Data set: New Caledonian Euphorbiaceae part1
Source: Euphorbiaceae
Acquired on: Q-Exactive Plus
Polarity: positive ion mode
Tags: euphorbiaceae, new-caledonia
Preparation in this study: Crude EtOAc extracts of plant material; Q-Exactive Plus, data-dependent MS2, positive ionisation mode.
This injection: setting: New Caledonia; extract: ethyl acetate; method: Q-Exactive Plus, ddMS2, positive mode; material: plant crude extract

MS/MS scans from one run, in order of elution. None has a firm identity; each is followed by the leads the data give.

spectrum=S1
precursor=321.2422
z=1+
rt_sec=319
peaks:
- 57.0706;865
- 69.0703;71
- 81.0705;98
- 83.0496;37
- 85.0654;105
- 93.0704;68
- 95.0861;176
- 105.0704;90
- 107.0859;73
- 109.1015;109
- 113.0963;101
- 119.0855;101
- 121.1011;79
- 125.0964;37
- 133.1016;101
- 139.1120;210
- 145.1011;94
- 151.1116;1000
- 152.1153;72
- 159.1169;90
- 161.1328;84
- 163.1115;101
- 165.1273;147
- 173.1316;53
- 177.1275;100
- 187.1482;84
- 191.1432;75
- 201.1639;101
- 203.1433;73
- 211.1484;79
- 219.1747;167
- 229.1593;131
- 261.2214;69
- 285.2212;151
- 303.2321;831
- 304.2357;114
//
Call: By mass alone: 165.1273 C11H17O+, 161.1328 C12H17+, 159.1169 C12H15+, 151.1116 C10H15O+, 139.1120 C9H15O+, 119.0855 C9H11+, 113.0963 C7H13O+, 109.1015 C8H13+, 107.0859 C8H11+, 105.0704 C8H9+, 95.0861 C7H11+, 93.0704 C7H9+, 85.0654 C5H9O+, 81.0705 C6H9+, 69.0703 C5H9+. No formula scored well. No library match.

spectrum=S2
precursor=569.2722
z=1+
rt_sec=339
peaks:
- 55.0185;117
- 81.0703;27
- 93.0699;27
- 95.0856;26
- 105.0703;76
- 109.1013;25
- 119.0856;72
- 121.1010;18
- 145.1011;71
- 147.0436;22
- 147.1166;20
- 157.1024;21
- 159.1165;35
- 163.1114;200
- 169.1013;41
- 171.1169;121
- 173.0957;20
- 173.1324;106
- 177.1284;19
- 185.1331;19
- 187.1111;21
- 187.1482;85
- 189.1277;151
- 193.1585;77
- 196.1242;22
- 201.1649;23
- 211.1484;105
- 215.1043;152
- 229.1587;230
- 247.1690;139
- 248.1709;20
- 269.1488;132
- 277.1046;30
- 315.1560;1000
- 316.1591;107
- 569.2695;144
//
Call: By mass alone: 173.1324 C13H17+, 171.1169 C13H15+, 119.0856 C9H11+, 105.0703 C8H9+, 55.0185 C3H3O+. No formula scored well. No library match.

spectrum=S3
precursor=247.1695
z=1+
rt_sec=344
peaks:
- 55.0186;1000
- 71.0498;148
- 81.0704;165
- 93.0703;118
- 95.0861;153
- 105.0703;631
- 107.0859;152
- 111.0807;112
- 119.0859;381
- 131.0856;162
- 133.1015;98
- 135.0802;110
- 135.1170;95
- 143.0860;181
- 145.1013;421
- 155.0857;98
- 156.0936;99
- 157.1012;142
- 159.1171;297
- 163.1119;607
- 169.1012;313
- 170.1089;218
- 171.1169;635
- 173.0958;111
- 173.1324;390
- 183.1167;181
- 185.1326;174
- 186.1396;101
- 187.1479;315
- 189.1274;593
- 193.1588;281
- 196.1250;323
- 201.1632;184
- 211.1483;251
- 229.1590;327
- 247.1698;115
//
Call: By mass alone: 173.1324 C13H17+, 171.1169 C13H15+, 163.1119 C11H15O+, 159.1171 C12H15+, 157.1012 C12H13+, 143.0860 C11H11+, 135.0802 C9H11O+, 131.0856 C10H11+, 119.0859 C9H11+, 111.0807 C7H11O+, 107.0859 C8H11+, 105.0703 C8H9+, 95.0861 C7H11+, 93.0703 C7H9+, 81.0704 C6H9+, 71.0498 C4H7O+. No formula scored well. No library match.

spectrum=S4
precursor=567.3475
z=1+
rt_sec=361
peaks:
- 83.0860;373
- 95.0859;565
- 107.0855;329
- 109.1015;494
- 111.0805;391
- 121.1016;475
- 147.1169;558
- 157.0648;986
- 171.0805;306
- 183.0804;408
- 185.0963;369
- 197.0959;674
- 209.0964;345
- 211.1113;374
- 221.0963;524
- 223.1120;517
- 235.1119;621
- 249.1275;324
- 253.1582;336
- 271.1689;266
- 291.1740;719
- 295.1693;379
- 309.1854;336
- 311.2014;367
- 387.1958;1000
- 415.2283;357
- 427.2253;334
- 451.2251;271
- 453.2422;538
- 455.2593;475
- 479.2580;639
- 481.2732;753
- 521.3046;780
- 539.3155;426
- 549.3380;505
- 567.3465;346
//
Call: By mass alone: 111.0805 C7H11O+, 109.1015 C8H13+, 107.0855 C8H11+, 95.0859 C7H11+, 83.0860 C6H11+. No formula scored well. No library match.

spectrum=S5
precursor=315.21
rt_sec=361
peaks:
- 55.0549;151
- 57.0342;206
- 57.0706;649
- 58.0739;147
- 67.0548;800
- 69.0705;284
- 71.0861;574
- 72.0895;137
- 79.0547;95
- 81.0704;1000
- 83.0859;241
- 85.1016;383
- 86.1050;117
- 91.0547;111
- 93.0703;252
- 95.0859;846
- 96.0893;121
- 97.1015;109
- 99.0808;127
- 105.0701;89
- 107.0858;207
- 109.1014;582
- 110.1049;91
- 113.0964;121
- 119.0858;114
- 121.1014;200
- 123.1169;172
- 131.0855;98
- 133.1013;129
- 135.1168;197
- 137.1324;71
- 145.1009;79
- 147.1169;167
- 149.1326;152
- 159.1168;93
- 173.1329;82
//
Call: By mass alone: 173.1329 C13H17+, 159.1168 C12H15+, 149.1326 C11H17+, 137.1324 C10H17+, 131.0855 C10H11+, 119.0858 C9H11+, 113.0964 C7H13O+, 109.1014 C8H13+, 107.0858 C8H11+, 105.0701 C8H9+, 99.0808 C6H11O+, 97.1015 C7H13+, 95.0859 C7H11+, 93.0703 C7H9+, 91.0547 C7H7+, 85.1016 C6H13+, 83.0859 C6H11+, 81.0704 C6H9+, 79.0547 C6H7+, 71.0861 C5H11+, 69.0705 C5H9+, 67.0548 C5H7+, 55.0549 C4H7+. No formula scored well. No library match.

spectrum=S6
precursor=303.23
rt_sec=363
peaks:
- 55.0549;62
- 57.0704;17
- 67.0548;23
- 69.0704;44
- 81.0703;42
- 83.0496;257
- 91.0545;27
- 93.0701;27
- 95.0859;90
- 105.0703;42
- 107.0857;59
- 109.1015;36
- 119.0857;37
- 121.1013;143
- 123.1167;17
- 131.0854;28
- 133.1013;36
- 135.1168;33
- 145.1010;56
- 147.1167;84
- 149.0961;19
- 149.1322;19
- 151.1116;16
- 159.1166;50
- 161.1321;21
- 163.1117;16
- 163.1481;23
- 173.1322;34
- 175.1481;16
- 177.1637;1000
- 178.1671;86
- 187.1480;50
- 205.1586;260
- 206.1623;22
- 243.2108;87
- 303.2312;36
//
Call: By mass alone: 159.1166 C12H15+, 107.0857 C8H11+, 95.0859 C7H11+, 83.0496 C5H7O+, 55.0549 C4H7+. No formula scored well. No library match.

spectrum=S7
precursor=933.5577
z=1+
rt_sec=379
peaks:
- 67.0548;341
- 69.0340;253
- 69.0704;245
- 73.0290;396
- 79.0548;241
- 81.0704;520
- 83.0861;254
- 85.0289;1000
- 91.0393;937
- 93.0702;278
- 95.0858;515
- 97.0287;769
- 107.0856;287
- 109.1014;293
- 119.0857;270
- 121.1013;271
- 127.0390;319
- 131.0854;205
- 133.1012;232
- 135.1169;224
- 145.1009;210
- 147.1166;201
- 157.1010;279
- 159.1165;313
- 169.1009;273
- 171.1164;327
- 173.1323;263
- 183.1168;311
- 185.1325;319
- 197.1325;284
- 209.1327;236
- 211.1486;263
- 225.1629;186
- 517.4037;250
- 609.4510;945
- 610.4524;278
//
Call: By mass alone: 173.1323 C13H17+, 169.1009 C13H13+, 159.1165 C12H15+, 157.1010 C12H13+, 131.0854 C10H11+, 127.0390 C6H7O3+, 119.0857 C9H11+, 109.1014 C8H13+, 107.0856 C8H11+, 97.0287 C5H5O2+, 95.0858 C7H11+, 93.0702 C7H9+, 91.0393 C3H7O3+, 85.0289 C4H5O2+, 83.0861 C6H11+, 81.0704 C6H9+, 79.0548 C6H7+, 73.0290 C3H5O2+, 69.0704 C5H9+, 69.0340 C4H5O+, 67.0548 C5H7+. No formula scored well. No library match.

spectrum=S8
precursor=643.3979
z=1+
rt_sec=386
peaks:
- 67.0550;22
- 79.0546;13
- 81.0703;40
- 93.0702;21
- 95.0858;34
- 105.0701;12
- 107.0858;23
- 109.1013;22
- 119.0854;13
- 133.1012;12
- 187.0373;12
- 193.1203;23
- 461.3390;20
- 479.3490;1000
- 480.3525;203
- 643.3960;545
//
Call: No formula scored well. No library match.
